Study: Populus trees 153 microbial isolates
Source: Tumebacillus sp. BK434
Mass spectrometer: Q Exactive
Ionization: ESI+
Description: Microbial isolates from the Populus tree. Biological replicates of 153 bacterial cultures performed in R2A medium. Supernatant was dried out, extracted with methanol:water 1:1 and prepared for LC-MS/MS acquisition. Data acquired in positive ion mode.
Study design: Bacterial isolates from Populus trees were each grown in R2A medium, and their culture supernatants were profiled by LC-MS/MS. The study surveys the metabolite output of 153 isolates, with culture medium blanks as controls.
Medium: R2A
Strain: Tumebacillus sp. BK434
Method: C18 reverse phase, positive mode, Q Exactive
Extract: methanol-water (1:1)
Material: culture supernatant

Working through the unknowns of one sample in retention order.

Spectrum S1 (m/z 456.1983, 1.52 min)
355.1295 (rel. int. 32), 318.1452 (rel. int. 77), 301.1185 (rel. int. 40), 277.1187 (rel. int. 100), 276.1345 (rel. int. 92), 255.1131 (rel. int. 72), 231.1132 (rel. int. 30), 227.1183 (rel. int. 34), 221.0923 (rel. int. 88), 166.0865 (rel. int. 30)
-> Losses from the precursor: C6H12O6 to 276.1345.

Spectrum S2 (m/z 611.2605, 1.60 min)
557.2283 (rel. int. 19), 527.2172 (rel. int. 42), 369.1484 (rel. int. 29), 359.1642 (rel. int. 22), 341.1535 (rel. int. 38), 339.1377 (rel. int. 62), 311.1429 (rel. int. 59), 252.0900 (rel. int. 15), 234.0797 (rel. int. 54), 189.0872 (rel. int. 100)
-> Losses from the precursor: 3 H2O to 557.2283. Candidate ion formulas, none certain: C32H39N2O10+ (90% of fragment height).

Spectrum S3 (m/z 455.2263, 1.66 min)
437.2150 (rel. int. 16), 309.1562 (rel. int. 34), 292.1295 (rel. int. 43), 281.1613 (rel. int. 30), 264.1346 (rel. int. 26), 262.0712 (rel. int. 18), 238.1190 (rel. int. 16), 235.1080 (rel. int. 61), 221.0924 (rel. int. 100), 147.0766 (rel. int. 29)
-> Losses from the precursor: H2O to 437.2150. Fragments with one fitting formula: 147.0766 C5H11N2O3+. Candidate ion formulas, none certain: C19H31N6O7+ (100% of fragment height).

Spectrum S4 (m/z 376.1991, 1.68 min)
376.1985 (rel. int. 100) <C18H26N5O4+ (precursor)>, 358.1880 (rel. int. 16) <C18H24N5O3+ (H2O lost)>, 288.1346 (rel. int. 14) <C15H18N3O3+ (C3H8N2O lost)>, 287.1507 (rel. int. 9) <C15H19N4O2+ (C3H7NO2 lost)>, 262.1553 (rel. int. 10) <C14H20N3O2+>, 246.1327 (rel. int. 4), 245.1287 (rel. int. 50) <C14H17N2O2+>, 233.1287 (rel. int. 9) <C13H17N2O2+>, 217.1339 (rel. int. 4) <C13H17N2O+>, 134.0448 (rel. int. 3) <C4H8NO4+>
-> Ion C18H26N5O4+, likely [M+H]+ of C18H25N5O4; structure open.

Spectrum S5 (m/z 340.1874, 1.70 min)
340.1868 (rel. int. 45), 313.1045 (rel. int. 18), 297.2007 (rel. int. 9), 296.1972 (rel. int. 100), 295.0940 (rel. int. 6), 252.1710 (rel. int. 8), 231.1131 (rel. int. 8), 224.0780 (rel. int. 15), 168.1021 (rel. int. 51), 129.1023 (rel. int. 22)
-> Losses from the precursor: CO2 to 296.1972. Candidate ion formulas, none certain: C16H26N3O5+ (60% of fragment height). The first would be C16H25N3O5 as [M+H]+. If C16H26N3O5+: main product ions: 296.1972 C15H26N3O3+, 252.1710 C13H22N3O2+, 231.1131 C13H15N2O2+, 168.1021 C9H14NO2+, 129.1023 C6H13N2O+.

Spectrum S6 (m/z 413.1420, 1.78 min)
396.2252 (rel. int. 8), 298.1150 (rel. int. 26) <C11H16N5O5+>, 281.0995 (rel. int. 100) <C10H13N6O4+ (piece *n1cnc2c(NC(=O)NC(C(=O)O)C(C)O)ncnc21)>, 280.1044 (rel. int. 14) <C11H14N5O4+>, 251.1369 (rel. int. 13), 187.1079 (rel. int. 18) <C8H15N2O3+>, 178.0725 (rel. int. 8) <C7H8N5O+>, 162.0412 (rel. int. 66) <C6H4N5O+>, 136.0619 (rel. int. 62) <C5H6N5+ protonated adenine>, 120.0657 (rel. int. 18) <C4H10NO3+ (piece *NC(C(=O)O)C(C)O)>
-> [M+H]+ of C15H20N6O8, probably N6-Threonylcarbamoyladenosine, CC(O)C(NC(=O)Nc1ncnc2c1ncn2C1OC(CO)C(O)C1O)C(=O)O. Likely class: Purine nucleosides.
Chance of each structure for C15H20N6O8 [M+H]+: N6-Threonylcarbamoyladenosine, CC(O)C(NC(=O)Nc1ncnc2c1ncn2C1OC(CO)C(O)C1O)C(=O)O (0.70); none of these (0.30)

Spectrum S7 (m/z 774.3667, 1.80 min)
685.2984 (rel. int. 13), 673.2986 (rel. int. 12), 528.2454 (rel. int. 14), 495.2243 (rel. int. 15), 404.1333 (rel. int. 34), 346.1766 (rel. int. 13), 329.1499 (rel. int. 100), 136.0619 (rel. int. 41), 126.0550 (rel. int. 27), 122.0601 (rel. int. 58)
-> Fragments with one fitting formula: 136.0619 C5H6N5+, 126.0550 C6H8NO2+, 122.0601 C7H8NO+. Commonly read as 136.0619 (protonated adenine), though other structures fit.

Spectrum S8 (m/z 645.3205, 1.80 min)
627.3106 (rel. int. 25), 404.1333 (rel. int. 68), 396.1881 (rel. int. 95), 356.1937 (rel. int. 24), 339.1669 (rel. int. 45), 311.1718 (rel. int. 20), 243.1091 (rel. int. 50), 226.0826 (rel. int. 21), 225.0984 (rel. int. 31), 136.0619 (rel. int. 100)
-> Losses from the precursor: H2O to 627.3106. Fragments with one fitting formula: 136.0619 C5H6N5+. Commonly read as 136.0619 (protonated adenine), though other structures fit.

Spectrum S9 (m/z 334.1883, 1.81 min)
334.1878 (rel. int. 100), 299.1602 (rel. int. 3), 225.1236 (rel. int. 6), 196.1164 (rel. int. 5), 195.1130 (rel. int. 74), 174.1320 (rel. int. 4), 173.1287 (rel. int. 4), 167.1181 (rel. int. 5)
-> Fragments with one fitting formula: 173.1287 C8H17N2O2+, 167.1181 C9H15N2O+.

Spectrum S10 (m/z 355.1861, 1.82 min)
355.1861 (rel. int. 100) <C17H27N2O6+ (precursor)>, 310.1738 (rel. int. 10), 307.1648 (rel. int. 8) <C16H23N2O4+ (CH4O2 lost)>, 238.1070 (rel. int. 8) <C12H16NO4+>, 197.1281 (rel. int. 7) <C10H17N2O2+>, 196.0969 (rel. int. 17) <C10H14NO3+>, 191.0814 (rel. int. 25) <C10H11N2O2+>, 182.0449 (rel. int. 26) <C8H8NO4+>, 146.0449 (rel. int. 21) <C5H8NO4+>, 120.0808 (rel. int. 8) <C8H10N+>
-> Tentative composition C17H27N2O6+.

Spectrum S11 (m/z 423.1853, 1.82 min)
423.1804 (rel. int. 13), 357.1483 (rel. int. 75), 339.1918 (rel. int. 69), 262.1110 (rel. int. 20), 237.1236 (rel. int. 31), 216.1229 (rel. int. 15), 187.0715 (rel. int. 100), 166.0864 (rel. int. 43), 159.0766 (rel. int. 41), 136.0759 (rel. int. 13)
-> Fragments with one fitting formula: 159.0766 C6H11N2O3+, 136.0759 C8H10NO+.

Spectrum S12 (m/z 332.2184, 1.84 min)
315.0979 (rel. int. 35), 201.1235 (rel. int. 23) <C9H17N2O3+>, 174.1320 (rel. int. 5), 173.1287 (rel. int. 100) <C8H17N2O2+>
-> Ion C15H30N3O5+, likely [M+H]+ of C15H29N3O5; structure open.
Chance of each structure for C15H29N3O5 [M+H]+: Thr-Val-Leu, CC(C)CC(NC(=O)C(NC(=O)C(N)C(C)O)C(C)C)C(=O)O (0.21); Thr-Val-Ile, CCC(C)C(NC(=O)C(NC(=O)C(N)C(C)O)C(C)C)C(=O)O (0.09); none of these (0.70)

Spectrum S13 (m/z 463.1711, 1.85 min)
463.1725 (rel. int. 100) <C17H32N2NaO9S+ (precursor)>, 445.1607 (rel. int. 4) <C17H30N2NaO8S+ (H2O lost)>, 427.1514 (rel. int. 12), 350.0882 (rel. int. 14) <C11H21NNaO8S+>, 343.1303 (rel. int. 47) <C13H24N2NaO5S+>, 301.1197 (rel. int. 28) <C11H22N2NaO4S+>, 240.0666 (rel. int. 6), 230.0460 (rel. int. 10) <C7H13NNaO4S+>, 187.1077 (rel. int. 3) <C8H15N2O3+>, 136.0760 (rel. int. 4) <C8H10NO+>
-> Tentative composition C17H32N2NaO9S+. This ion alone may not settle the call.

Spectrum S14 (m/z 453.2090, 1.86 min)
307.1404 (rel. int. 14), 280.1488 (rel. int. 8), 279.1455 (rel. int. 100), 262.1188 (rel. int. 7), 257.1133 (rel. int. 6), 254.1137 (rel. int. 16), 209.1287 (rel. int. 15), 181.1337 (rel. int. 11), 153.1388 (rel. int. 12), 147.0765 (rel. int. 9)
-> Fragments with one fitting formula: 153.1388 C9H17N2+, 147.0765 C5H11N2O3+. Candidate ion formulas, none certain: C19H29N6O7+ (100% of fragment height).

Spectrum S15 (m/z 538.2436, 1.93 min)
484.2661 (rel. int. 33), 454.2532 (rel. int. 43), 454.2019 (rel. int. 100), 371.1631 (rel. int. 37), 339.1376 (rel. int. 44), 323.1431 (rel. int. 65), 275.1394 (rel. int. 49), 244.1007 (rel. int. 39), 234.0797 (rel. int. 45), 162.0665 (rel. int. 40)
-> Not annotated.

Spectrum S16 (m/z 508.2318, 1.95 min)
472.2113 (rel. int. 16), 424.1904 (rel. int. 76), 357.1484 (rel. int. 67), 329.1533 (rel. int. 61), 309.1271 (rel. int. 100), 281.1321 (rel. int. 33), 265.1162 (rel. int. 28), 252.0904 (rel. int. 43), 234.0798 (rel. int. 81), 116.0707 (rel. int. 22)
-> Losses from the precursor: 2 H2O to 472.2113. Fragments with one fitting formula: 116.0707 C5H10NO2+.

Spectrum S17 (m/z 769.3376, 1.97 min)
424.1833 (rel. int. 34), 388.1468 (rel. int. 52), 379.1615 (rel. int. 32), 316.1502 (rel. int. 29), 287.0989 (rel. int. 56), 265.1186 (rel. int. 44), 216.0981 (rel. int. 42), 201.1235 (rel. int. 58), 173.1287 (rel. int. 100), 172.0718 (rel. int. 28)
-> Fragments with one fitting formula: 173.1287 C8H17N2O2+, 172.0718 C6H10N3O3+.

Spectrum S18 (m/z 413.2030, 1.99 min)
324.1559 (rel. int. 45) <C15H22N3O5+ (C3H7NO2 lost)>, 296.1609 (rel. int. 26) <C14H22N3O4+>, 278.1505 (rel. int. 5) <C14H20N3O3+>, 199.1079 (rel. int. 40) <C9H15N2O3+>, 188.1115 (rel. int. 5), 187.1079 (rel. int. 100) <C8H15N2O3+>, 181.0974 (rel. int. 5) <C9H13N2O2+>, 171.1130 (rel. int. 19) <C8H15N2O2+>, 132.0657 (rel. int. 9) <C5H10NO3+>, 116.0708 (rel. int. 5) <C5H10NO2+>
-> Ion C18H29N4O7+, likely [M+H]+ of C18H28N4O7; structure open.

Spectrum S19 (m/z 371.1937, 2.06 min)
256.0819 (rel. int. 82) <C11H14NO6+>, 243.1344 (rel. int. 37) <C11H19N2O4+>, 240.0982 (rel. int. 87) <C10H14N3O4+>, 223.0718 (rel. int. 19) <C10H11N2O4+>, 212.1031 (rel. int. 51) <C9H14N3O3+>, 197.1286 (rel. int. 22) <C10H17N2O2+>, 195.0767 (rel. int. 24) <C9H11N2O3+>, 187.1079 (rel. int. 23) <C8H15N2O3+>, 132.1021 (rel. int. 37) <C6H14NO2+>, 129.0660 (rel. int. 100) <C5H9N2O2+>
-> Ion C16H27N4O6+, likely [M+H]+ of C16H26N4O6; structure open.

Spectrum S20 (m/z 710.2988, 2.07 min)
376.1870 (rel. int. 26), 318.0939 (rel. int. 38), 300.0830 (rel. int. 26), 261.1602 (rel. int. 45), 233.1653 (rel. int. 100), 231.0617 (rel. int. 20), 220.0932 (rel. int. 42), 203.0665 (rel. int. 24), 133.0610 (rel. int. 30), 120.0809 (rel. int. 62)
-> Fragments with one fitting formula: 120.0809 C8H10N+. Commonly read as 120.0809 (phenylalanine immonium), though other structures fit. Candidate ion formulas, none certain: C29H48N3O17+ (97% of fragment height).

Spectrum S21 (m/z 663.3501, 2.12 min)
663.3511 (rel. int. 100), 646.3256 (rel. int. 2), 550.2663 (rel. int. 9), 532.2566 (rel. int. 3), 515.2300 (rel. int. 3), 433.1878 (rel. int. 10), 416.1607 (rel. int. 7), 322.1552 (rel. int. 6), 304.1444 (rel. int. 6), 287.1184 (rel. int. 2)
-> Losses from the precursor: NH3 to 646.3256.

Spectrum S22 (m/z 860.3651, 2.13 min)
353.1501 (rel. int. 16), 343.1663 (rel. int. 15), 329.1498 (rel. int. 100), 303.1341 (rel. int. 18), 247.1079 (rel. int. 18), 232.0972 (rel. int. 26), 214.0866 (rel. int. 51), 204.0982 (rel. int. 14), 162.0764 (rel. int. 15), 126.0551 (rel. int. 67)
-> Fragments with one fitting formula: 162.0764 C6H12NO4+, 126.0551 C6H8NO2+.

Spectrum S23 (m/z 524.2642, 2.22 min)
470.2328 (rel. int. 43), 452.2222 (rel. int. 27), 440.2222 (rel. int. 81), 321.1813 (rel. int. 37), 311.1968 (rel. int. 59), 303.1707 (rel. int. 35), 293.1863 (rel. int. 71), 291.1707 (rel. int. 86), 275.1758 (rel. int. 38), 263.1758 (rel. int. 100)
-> Losses from the precursor: 3 H2O to 470.2328.

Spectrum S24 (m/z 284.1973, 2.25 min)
284.1971 (rel. int. 20) <C14H26N3O3+ (precursor)>, 243.1342 (rel. int. 56), 242.1865 (rel. int. 15) <C12H24N3O2+ (C2H2O lost)>, 225.1600 (rel. int. 20) <C12H21N2O2+ (C2H5NO lost)>, 225.1237 (rel. int. 8) <C11H17N2O3+ (C3H9N lost)>, 198.1320 (rel. int. 8), 197.1286 (rel. int. 100) <C10H17N2O2+ (C4H9NO lost)>, 141.0659 (rel. int. 6) <C6H9N2O2+>, 132.1020 (rel. int. 58) <C6H14NO2+>, 129.0659 (rel. int. 6) <C5H9N2O2+>
-> Tentative composition C14H26N3O3+. May be an in-source fragment.

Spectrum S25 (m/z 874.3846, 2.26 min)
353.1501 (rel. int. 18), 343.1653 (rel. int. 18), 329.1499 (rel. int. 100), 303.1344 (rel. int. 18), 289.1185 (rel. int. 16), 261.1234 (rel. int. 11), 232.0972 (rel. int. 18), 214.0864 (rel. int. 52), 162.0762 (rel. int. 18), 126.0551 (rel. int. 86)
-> Fragments with one fitting formula: 162.0762 C6H12NO4+, 126.0551 C6H8NO2+.

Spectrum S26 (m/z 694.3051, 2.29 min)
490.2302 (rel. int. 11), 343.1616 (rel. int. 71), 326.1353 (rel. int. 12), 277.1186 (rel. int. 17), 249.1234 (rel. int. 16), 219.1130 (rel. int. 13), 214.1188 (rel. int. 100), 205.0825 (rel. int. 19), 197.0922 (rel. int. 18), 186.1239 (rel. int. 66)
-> No confident match or formula.

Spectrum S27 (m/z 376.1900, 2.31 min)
358.1500 (rel. int. 84), 261.1270 (rel. int. 39) <C11H21N2O3S+>, 256.1181 (rel. int. 38) <C12H18NO5+>, 238.1076 (rel. int. 92) <C12H16NO4+>, 233.1321 (rel. int. 90) <C10H21N2O2S+>, 220.0970 (rel. int. 22), 194.1177 (rel. int. 39) <C11H16NO2+>, 172.0969 (rel. int. 26) <C8H14NO3+>, 144.1020 (rel. int. 41) <C7H14NO2+>, 116.0707 (rel. int. 100) <C5H10NO2+>
-> Tentative composition C16H30N3O5S+.

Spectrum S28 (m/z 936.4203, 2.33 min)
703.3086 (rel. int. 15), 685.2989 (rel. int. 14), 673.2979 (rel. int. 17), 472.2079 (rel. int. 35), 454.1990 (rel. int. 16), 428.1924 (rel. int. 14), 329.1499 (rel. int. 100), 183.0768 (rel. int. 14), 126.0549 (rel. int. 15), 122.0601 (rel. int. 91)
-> Fragments with one fitting formula: 126.0549 C6H8NO2+, 122.0601 C7H8NO+.

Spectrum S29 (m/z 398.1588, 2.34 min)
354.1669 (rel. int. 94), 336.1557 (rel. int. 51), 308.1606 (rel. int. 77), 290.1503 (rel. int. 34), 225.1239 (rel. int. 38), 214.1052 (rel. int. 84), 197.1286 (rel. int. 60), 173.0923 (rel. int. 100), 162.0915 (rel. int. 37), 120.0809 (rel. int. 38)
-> Fragments with one fitting formula: 173.0923 C7H13N2O3+, 120.0809 C8H10N+. Commonly read as 120.0809 (phenylalanine immonium), though other structures fit.

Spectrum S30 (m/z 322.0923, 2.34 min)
276.0869 (rel. int. 67) <C14H14NO5+ (CH2O2 lost)>, 258.0763 (rel. int. 44) <C14H12NO4+ (CH2O2 + H2O lost)>, 240.1232 (rel. int. 52), 230.0814 (rel. int. 85) <C13H12NO3+ (C2H4O4 lost)>, 214.0864 (rel. int. 49) <C13H12NO2+>, 166.0865 (rel. int. 51) <C9H12NO2+>, 165.0548 (rel. int. 80) <C9H9O3+>, 129.1023 (rel. int. 100), 120.0809 (rel. int. 46) <C8H10N+>, 107.0492 (rel. int. 74) <C7H7O+>
-> Ion C15H16NO7+, likely [M+H]+ of C15H15NO7; structure open.

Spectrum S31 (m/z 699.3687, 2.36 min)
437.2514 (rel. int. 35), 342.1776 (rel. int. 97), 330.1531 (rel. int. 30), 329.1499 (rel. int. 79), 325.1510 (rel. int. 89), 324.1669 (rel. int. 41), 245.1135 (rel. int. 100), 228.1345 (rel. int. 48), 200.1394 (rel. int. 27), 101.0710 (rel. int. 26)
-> Fragments with one fitting formula: 101.0710 C4H9N2O+.

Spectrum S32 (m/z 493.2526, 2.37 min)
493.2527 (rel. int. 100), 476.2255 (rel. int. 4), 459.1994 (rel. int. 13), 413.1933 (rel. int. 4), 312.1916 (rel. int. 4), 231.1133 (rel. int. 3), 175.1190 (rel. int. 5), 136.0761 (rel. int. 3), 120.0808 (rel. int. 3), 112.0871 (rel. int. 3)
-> Losses from the precursor: NH3 to 476.2255. Fragments with one fitting formula: 136.0761 C8H10NO+, 120.0808 C8H10N+, 112.0871 C5H10N3+. Commonly read as 136.0761 (tyrosine immonium), 120.0808 (phenylalanine immonium), though other structures fit.

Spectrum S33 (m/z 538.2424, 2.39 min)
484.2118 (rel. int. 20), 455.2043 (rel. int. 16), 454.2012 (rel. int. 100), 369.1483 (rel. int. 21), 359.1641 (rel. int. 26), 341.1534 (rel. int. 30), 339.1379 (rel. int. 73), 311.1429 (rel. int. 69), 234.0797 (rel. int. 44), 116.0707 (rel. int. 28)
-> Losses from the precursor: 3 H2O to 484.2118. Fragments with one fitting formula: 116.0707 C5H10NO2+.

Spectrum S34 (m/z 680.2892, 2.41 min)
430.1724 (rel. int. 39), 343.1410 (rel. int. 29) <C17H19N4O4+>, 313.1145 (rel. int. 23) <C12H17N4O6+>, 274.1183 (rel. int. 20) <C14H16N3O3+>, 256.1086 (rel. int. 14) <C14H14N3O2+>, 187.1080 (rel. int. 18) <C8H15N2O3+>, 175.0715 (rel. int. 15) <C6H11N2O4+>, 159.1132 (rel. int. 13) <C7H15N2O2+>, 159.0919 (rel. int. 100) <C10H11N2+>, 130.0652 (rel. int. 20) <C9H8N+>
-> Tentative composition C29H42N7O12+.
